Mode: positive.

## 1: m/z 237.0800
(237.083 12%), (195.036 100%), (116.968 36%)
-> Likely calcium adduct ion: CaC8H21O3S+. (p = 0.93). Retention 86.5 min.

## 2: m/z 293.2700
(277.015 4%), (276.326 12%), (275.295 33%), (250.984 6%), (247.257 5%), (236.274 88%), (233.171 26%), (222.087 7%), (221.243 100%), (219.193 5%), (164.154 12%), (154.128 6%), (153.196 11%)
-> Composition C17H33N4+; not identified further. This scan alone may not settle the call. Some main peaks are unassigned, so the spectrum may be mixed. Retention 86.6 min.

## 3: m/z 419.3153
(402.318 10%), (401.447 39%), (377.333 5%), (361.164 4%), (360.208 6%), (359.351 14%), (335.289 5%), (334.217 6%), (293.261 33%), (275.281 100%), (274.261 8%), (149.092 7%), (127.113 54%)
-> Best ion formula, uncertain: C26H43O4+. Some main peaks are unassigned, so the spectrum may be mixed. Retention 86.7 min.

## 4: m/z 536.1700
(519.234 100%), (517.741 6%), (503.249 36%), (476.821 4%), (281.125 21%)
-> Reads as siloxane background ion. This scan alone may not settle the call. (p = 0.93). Retention 86.7 min.

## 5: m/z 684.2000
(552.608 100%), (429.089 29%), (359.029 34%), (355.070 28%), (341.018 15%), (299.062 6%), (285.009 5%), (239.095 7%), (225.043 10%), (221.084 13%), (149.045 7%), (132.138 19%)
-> Reads as siloxane background ion. (p = 0.95). Retention 86.7 min.

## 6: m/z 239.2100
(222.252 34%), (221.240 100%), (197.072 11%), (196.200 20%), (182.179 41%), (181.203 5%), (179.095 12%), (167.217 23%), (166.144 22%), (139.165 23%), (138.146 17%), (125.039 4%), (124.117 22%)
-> Composition C14H27N2O+; not identified further. This scan alone may not settle the call. Some main peaks are unassigned, so the spectrum may be mixed. Retention 86.8 min.

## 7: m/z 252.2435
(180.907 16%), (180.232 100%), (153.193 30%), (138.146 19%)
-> Composition C15H30N3+; not identified further. This scan alone may not settle the call. Some main peaks are unassigned, so the spectrum may be mixed. Retention 86.9 min.

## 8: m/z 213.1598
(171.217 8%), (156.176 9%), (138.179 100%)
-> Best ion formula, uncertain: C11H21N2O2+. Some main peaks are unassigned, so the spectrum may be mixed. Retention 86.9 min.

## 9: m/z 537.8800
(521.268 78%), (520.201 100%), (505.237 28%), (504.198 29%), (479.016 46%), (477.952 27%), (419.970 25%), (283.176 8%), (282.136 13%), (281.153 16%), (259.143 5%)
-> Reads as inorganic or metal-containing ion. This scan alone may not settle the call. (p = 0.78). Retention 86.9 min.

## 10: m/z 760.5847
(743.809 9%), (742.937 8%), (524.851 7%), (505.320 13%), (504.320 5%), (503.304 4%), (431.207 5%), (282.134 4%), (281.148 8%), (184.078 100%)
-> Composition C42H83NO8P+; not identified further. Some main peaks are unassigned, so the spectrum may be mixed. Retention 86.9 min.

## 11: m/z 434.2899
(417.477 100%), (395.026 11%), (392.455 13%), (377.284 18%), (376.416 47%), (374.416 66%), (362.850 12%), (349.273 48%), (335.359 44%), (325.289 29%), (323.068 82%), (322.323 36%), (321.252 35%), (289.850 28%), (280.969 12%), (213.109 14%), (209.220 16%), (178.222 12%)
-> Best ion formula, uncertain: C25H40NO5+. Some main peaks are unassigned, so the spectrum may be mixed. Retention 87.1 min.

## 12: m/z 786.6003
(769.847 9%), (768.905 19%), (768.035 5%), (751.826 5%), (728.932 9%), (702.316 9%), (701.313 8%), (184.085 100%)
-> Best ion formula, uncertain: C44H85NO8P+. Likely class: Glycerophospholipids. (p = 0.58). Retention 87.1 min.

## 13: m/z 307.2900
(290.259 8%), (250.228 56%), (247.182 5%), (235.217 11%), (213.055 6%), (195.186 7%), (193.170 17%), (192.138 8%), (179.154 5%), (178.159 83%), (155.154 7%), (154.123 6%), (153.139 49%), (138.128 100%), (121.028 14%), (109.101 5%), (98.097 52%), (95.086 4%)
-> Fragments with one fitting formula: 98.097 C6H12N+. Retention 87.2 min.

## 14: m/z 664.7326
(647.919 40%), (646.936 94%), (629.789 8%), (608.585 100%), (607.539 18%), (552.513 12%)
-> Reads as inorganic or metal-containing ion. This scan alone may not settle the call. (p = 0.78). Retention 87.3 min.

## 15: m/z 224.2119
(207.185 12%) <C13H23N2+ (NH3 lost)>, (182.154 41%), (182.117 6%), (181.169 12%) <C11H21N2+ (C2H5N lost)>, (167.154 54%) <C10H19N2+ (C3H7N lost)>, (167.116 5%), (164.143 100%) <C11H18N+ (C2H8N2 lost)>, (164.107 12%), (153.138 8%) <C9H17N2+ (C4H9N lost)>, (152.143 13%) <C10H18N+ (C3H8N2 lost)>, (138.128 10%) <C9H16N+ (C4H10N2 lost)>, (127.123 9%) <C7H15N2+ (C6H11N lost)>, (125.107 18%) <C7H13N2+ (C6H13N lost)>, (124.112 11%) <C8H14N+>, (112.112 6%) <C7H14N+>, (110.096 7%) <C7H12N+>, (100.112 9%) <C6H14N+>, (98.096 13%) <C6H12N+>
-> Ion C13H26N3+, likely [M+H]+ of C13H25N3; structure open. (p = 0.87). Retention 87.3 min.
Structure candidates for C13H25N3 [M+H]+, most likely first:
CC(C)C1N2CC3(C)CN1CC(C)(C2)C3N 11%
not listed 89%

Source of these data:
Organism: Homo sapiens
MS platform: LTQ Orbitrap Velos
Material: primary human airway epithelial cells
Method: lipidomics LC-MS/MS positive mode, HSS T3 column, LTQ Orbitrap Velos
Treatment: icMERS-CoV infection
Time: 48 h
Study: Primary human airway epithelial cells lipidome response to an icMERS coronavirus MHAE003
